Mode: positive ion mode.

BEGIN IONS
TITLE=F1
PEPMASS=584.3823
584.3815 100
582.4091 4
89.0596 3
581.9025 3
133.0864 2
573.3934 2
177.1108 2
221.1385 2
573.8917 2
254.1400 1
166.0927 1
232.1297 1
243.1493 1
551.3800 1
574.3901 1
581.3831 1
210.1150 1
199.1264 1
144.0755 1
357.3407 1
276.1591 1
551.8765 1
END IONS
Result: By mass alone: 133.0864 C6H13O3+, 89.0596 C4H9O2+. Possible markers: 133.0864 (polyethylene glycol unit), 89.0596 (polyethylene glycol unit). No formula scored well. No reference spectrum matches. Observed at 7.5 min.

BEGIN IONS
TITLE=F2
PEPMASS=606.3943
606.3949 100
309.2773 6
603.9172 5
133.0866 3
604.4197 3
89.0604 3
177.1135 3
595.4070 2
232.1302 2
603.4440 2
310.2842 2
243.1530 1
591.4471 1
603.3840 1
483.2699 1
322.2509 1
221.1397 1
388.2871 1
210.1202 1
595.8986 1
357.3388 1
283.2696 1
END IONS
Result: By mass alone: 133.0866 C6H13O3+, 89.0604 C4H9O2+. Possible markers: 133.0866 (polyethylene glycol unit), 89.0604 (polyethylene glycol unit). No formula scored well. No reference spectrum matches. Observed at 7.5 min.

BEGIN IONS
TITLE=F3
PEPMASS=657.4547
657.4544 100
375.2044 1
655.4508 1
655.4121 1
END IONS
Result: Tentative composition C34H66NaO10+. A better scan would help confirm this. Observed at 7.5 min.
